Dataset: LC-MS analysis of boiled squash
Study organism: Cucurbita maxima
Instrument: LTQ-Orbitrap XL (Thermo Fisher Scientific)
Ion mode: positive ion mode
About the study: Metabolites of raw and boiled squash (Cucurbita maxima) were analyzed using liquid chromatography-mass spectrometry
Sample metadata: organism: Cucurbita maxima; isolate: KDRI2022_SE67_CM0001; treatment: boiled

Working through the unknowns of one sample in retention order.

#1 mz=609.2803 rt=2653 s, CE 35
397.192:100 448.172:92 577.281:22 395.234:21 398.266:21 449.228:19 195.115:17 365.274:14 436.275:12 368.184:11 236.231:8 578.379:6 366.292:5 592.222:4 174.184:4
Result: Tentatively Reserpine, COC(=O)C1C2CC3c4[nH]c5cc(OC)ccc5c4CCN3CC2CC(OC(=O)c2cc(OC)c(OC)c(OC)c2)C1OC (C33H40N2O9, [M+H]+). This scan alone may not settle the call.
Chance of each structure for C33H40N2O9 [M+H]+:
Reserpine, COC(=O)C1C2CC3c4[nH]c5cc(OC)ccc5c4CCN3CC2CC(OC(=O)c2cc(OC)c(OC)c(OC)c2)C1OC, p=0.51
Methoserpidine, COC(=O)C1C2CC3c4[nH]c5ccc(OC)cc5c4CCN3CC2CC(OC(=O)c2cc(OC)c(OC)c(OC)c2)C1OC, p=0.10
other, p=0.39

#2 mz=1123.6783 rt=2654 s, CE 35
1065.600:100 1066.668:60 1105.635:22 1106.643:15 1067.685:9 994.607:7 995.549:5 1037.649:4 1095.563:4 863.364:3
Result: Tentatively Aureobasidin A, CCC(C)C1NC(=O)C2CCCN2C(=O)C(Cc2ccccc2)N(C)C(=O)C(Cc2ccccc2)NC(=O)C(C(C)C)N(C)C(=O)C(C(C)CC)OC(=O)C(C(C)(C)O)N(C)C(=O)C(CC(C)C)NC(=O)C(C(C)C)N(C)C1=O or a related isomer (C60H92N8O11, [M+Na]+). This scan alone may not settle the call.
Chance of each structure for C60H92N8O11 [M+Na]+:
Aureobasidin A, CCC(C)C1NC(=O)C2CCCN2C(=O)C(Cc2ccccc2)N(C)C(=O)C(Cc2ccccc2)NC(=O)C(C(C)C)N(C)C(=O)C(C(C)CC)OC(=O)C(C(C)(C)O)N(C)C(=O)C(CC(C)C)NC(=O)C(C(C)C)N(C)C1=O, p=0.14
other, p=0.86

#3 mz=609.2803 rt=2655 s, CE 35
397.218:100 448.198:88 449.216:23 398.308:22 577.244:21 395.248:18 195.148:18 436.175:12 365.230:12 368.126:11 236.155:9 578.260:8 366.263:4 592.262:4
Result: Tentative composition C33H41N2O9+.

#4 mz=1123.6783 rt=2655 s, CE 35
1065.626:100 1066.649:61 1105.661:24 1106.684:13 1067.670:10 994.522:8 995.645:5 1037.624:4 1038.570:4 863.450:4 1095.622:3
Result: Tentatively Aureobasidin A, CCC(C)C1NC(=O)C2CCCN2C(=O)C(Cc2ccccc2)N(C)C(=O)C(Cc2ccccc2)NC(=O)C(C(C)C)N(C)C(=O)C(C(C)CC)OC(=O)C(C(C)(C)O)N(C)C(=O)C(CC(C)C)NC(=O)C(C(C)C)N(C)C1=O or a related isomer (C60H92N8O11, [M+Na]+). This scan alone may not settle the call.
Chance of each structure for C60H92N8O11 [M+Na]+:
Aureobasidin A, CCC(C)C1NC(=O)C2CCCN2C(=O)C(Cc2ccccc2)N(C)C(=O)C(Cc2ccccc2)NC(=O)C(C(C)C)N(C)C(=O)C(C(C)CC)OC(=O)C(C(C)(C)O)N(C)C(=O)C(CC(C)C)NC(=O)C(C(C)C)N(C)C1=O, p=0.14
other, p=0.86

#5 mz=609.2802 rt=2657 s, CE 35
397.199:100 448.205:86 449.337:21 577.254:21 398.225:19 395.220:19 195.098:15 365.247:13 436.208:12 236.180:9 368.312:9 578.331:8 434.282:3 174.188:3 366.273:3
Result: Tentative composition C33H41N2O9+. This scan alone may not settle the call.
Chance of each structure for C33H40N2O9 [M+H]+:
Reserpine, COC(=O)C1C2CC3c4[nH]c5cc(OC)ccc5c4CCN3CC2CC(OC(=O)c2cc(OC)c(OC)c(OC)c2)C1OC, p=0.30
Methoserpidine, COC(=O)C1C2CC3c4[nH]c5ccc(OC)cc5c4CCN3CC2CC(OC(=O)c2cc(OC)c(OC)c(OC)c2)C1OC, p=0.10
other, p=0.60

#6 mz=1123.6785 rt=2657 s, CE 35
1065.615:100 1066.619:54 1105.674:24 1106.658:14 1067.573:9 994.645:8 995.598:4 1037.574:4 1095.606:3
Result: Tentatively Aureobasidin A, CCC(C)C1NC(=O)C2CCCN2C(=O)C(Cc2ccccc2)N(C)C(=O)C(Cc2ccccc2)NC(=O)C(C(C)C)N(C)C(=O)C(C(C)CC)OC(=O)C(C(C)(C)O)N(C)C(=O)C(CC(C)C)NC(=O)C(C(C)C)N(C)C1=O or a related isomer (C60H92N8O11, [M+Na]+). This scan alone may not settle the call.
Chance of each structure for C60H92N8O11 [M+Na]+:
Aureobasidin A, CCC(C)C1NC(=O)C2CCCN2C(=O)C(Cc2ccccc2)N(C)C(=O)C(Cc2ccccc2)NC(=O)C(C(C)C)N(C)C(=O)C(C(C)CC)OC(=O)C(C(C)(C)O)N(C)C(=O)C(CC(C)C)NC(=O)C(C(C)C)N(C)C1=O, p=0.14
other, p=0.86

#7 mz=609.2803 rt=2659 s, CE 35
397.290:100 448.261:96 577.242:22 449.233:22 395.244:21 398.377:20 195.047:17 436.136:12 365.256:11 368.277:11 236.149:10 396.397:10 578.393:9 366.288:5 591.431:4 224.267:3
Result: Tentatively Reserpine, COC(=O)C1C2CC3c4[nH]c5cc(OC)ccc5c4CCN3CC2CC(OC(=O)c2cc(OC)c(OC)c(OC)c2)C1OC (C33H40N2O9, [M+H]+). This scan alone may not settle the call.
Chance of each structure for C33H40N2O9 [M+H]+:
Reserpine, COC(=O)C1C2CC3c4[nH]c5cc(OC)ccc5c4CCN3CC2CC(OC(=O)c2cc(OC)c(OC)c(OC)c2)C1OC, p=0.56
Methoserpidine, COC(=O)C1C2CC3c4[nH]c5ccc(OC)cc5c4CCN3CC2CC(OC(=O)c2cc(OC)c(OC)c(OC)c2)C1OC, p=0.18
other, p=0.26

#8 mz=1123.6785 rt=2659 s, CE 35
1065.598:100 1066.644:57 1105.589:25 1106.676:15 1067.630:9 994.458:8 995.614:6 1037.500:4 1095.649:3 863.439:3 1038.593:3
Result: Tentatively Aureobasidin A, CCC(C)C1NC(=O)C2CCCN2C(=O)C(Cc2ccccc2)N(C)C(=O)C(Cc2ccccc2)NC(=O)C(C(C)C)N(C)C(=O)C(C(C)CC)OC(=O)C(C(C)(C)O)N(C)C(=O)C(CC(C)C)NC(=O)C(C(C)C)N(C)C1=O or a related isomer (C60H92N8O11, [M+Na]+). This scan alone may not settle the call.
Chance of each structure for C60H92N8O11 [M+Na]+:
Aureobasidin A, CCC(C)C1NC(=O)C2CCCN2C(=O)C(Cc2ccccc2)N(C)C(=O)C(Cc2ccccc2)NC(=O)C(C(C)C)N(C)C(=O)C(C(C)CC)OC(=O)C(C(C)(C)O)N(C)C(=O)C(CC(C)C)NC(=O)C(C(C)C)N(C)C1=O, p=0.14
other, p=0.86

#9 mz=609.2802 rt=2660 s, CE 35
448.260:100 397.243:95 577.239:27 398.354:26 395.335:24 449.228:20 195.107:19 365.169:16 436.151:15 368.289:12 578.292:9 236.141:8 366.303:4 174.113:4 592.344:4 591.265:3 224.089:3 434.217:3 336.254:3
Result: Tentative composition C33H41N2O9+. This scan alone may not settle the call.

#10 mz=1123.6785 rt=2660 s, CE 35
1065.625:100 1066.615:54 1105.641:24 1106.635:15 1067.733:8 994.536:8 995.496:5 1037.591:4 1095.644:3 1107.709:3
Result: Tentatively Aureobasidin A, CCC(C)C1NC(=O)C2CCCN2C(=O)C(Cc2ccccc2)N(C)C(=O)C(Cc2ccccc2)NC(=O)C(C(C)C)N(C)C(=O)C(C(C)CC)OC(=O)C(C(C)(C)O)N(C)C(=O)C(CC(C)C)NC(=O)C(C(C)C)N(C)C1=O or a related isomer (C60H92N8O11, [M+Na]+). This scan alone may not settle the call.
Chance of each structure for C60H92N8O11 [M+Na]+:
Aureobasidin A, CCC(C)C1NC(=O)C2CCCN2C(=O)C(Cc2ccccc2)N(C)C(=O)C(Cc2ccccc2)NC(=O)C(C(C)C)N(C)C(=O)C(C(C)CC)OC(=O)C(C(C)(C)O)N(C)C(=O)C(CC(C)C)NC(=O)C(C(C)C)N(C)C1=O, p=0.14
other, p=0.86

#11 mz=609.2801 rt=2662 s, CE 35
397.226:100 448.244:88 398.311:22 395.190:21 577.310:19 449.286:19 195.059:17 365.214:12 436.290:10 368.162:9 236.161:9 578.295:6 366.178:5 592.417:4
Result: [M+H]+ of C33H40N2O9; probably Reserpine, COC(=O)C1C2CC3c4[nH]c5cc(OC)ccc5c4CCN3CC2CC(OC(=O)c2cc(OC)c(OC)c(OC)c2)C1OC or a near isomer. This scan alone may not settle the call.
Chance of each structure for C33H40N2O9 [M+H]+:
Reserpine, COC(=O)C1C2CC3c4[nH]c5cc(OC)ccc5c4CCN3CC2CC(OC(=O)c2cc(OC)c(OC)c(OC)c2)C1OC, p=0.40
Methoserpidine, COC(=O)C1C2CC3c4[nH]c5ccc(OC)cc5c4CCN3CC2CC(OC(=O)c2cc(OC)c(OC)c(OC)c2)C1OC, p=0.17
other, p=0.43

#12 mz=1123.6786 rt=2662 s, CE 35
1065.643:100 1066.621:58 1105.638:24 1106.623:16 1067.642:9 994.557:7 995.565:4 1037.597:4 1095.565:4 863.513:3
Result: Tentative composition C60H92N8NaO11+.

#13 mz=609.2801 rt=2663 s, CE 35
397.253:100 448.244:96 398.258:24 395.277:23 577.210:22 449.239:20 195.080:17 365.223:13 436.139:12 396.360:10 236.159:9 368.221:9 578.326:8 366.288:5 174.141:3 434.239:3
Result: Tentatively Reserpine, COC(=O)C1C2CC3c4[nH]c5cc(OC)ccc5c4CCN3CC2CC(OC(=O)c2cc(OC)c(OC)c(OC)c2)C1OC (C33H40N2O9, [M+H]+). This scan alone may not settle the call.
Chance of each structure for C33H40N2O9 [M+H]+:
Reserpine, COC(=O)C1C2CC3c4[nH]c5cc(OC)ccc5c4CCN3CC2CC(OC(=O)c2cc(OC)c(OC)c(OC)c2)C1OC, p=0.56
Methoserpidine, COC(=O)C1C2CC3c4[nH]c5ccc(OC)cc5c4CCN3CC2CC(OC(=O)c2cc(OC)c(OC)c(OC)c2)C1OC, p=0.22
other, p=0.22

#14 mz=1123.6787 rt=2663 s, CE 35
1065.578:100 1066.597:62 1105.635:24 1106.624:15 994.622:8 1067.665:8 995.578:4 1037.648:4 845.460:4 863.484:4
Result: Tentative composition C60H92N8NaO11+. This scan alone may not settle the call. Much of the strong signal is not assigned to this ion.

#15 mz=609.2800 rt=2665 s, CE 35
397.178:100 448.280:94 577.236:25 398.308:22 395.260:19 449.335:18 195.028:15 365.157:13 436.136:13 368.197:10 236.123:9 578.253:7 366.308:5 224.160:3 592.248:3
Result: Tentatively Methoserpidine, COC(=O)C1C2CC3c4[nH]c5ccc(OC)cc5c4CCN3CC2CC(OC(=O)c2cc(OC)c(OC)c(OC)c2)C1OC or a related isomer (C33H40N2O9, [M+H]+). This scan alone may not settle the call.
Chance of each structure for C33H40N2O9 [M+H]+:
Reserpine, COC(=O)C1C2CC3c4[nH]c5cc(OC)ccc5c4CCN3CC2CC(OC(=O)c2cc(OC)c(OC)c(OC)c2)C1OC, p=0.30
Methoserpidine, COC(=O)C1C2CC3c4[nH]c5ccc(OC)cc5c4CCN3CC2CC(OC(=O)c2cc(OC)c(OC)c(OC)c2)C1OC, p=0.15
COC(=O)C1=C(OC)C(OC(=O)c2cc(OC)c(OC)c(OC)c2)CC2CN3CCC4c5ccc(OC)cc5NC4C3CC12, p=0.03
other, p=0.52

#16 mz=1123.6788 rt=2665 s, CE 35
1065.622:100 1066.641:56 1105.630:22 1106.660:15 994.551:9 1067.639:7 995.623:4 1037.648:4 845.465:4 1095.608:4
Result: Tentatively Aureobasidin A, CCC(C)C1NC(=O)C2CCCN2C(=O)C(Cc2ccccc2)N(C)C(=O)C(Cc2ccccc2)NC(=O)C(C(C)C)N(C)C(=O)C(C(C)CC)OC(=O)C(C(C)(C)O)N(C)C(=O)C(CC(C)C)NC(=O)C(C(C)C)N(C)C1=O or a related isomer (C60H92N8O11, [M+Na]+).
Chance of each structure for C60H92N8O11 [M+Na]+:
Aureobasidin A, CCC(C)C1NC(=O)C2CCCN2C(=O)C(Cc2ccccc2)N(C)C(=O)C(Cc2ccccc2)NC(=O)C(C(C)C)N(C)C(=O)C(C(C)CC)OC(=O)C(C(C)(C)O)N(C)C(=O)C(CC(C)C)NC(=O)C(C(C)C)N(C)C1=O, p=0.11
other, p=0.89

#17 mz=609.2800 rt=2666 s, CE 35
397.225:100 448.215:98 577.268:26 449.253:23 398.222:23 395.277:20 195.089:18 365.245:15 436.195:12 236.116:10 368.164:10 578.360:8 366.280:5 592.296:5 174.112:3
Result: Tentatively Reserpine, COC(=O)C1C2CC3c4[nH]c5cc(OC)ccc5c4CCN3CC2CC(OC(=O)c2cc(OC)c(OC)c(OC)c2)C1OC (C33H40N2O9, [M+H]+). This scan alone may not settle the call.
Chance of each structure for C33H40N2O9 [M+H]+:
Reserpine, COC(=O)C1C2CC3c4[nH]c5cc(OC)ccc5c4CCN3CC2CC(OC(=O)c2cc(OC)c(OC)c(OC)c2)C1OC, p=0.51
Methoserpidine, COC(=O)C1C2CC3c4[nH]c5ccc(OC)cc5c4CCN3CC2CC(OC(=O)c2cc(OC)c(OC)c(OC)c2)C1OC, p=0.19
other, p=0.30

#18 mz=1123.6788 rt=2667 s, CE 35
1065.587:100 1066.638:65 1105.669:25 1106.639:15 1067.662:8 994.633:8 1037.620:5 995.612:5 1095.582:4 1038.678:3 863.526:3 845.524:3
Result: Tentative composition C60H92N8NaO11+. This scan alone may not settle the call.

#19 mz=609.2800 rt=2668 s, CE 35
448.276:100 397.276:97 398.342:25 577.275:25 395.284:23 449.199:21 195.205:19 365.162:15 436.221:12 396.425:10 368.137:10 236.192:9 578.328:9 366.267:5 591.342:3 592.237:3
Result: Tentatively Methoserpidine, COC(=O)C1C2CC3c4[nH]c5ccc(OC)cc5c4CCN3CC2CC(OC(=O)c2cc(OC)c(OC)c(OC)c2)C1OC or a related isomer (C33H40N2O9, [M+H]+). This scan alone may not settle the call.
Chance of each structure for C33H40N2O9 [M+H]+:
Reserpine, COC(=O)C1C2CC3c4[nH]c5cc(OC)ccc5c4CCN3CC2CC(OC(=O)c2cc(OC)c(OC)c(OC)c2)C1OC, p=0.30
Methoserpidine, COC(=O)C1C2CC3c4[nH]c5ccc(OC)cc5c4CCN3CC2CC(OC(=O)c2cc(OC)c(OC)c(OC)c2)C1OC, p=0.15
COC(=O)C1=C(OC)C(OC(=O)c2cc(OC)c(OC)c(OC)c2)CC2CN3CCC4c5ccc(OC)cc5NC4C3CC12, p=0.03
other, p=0.52
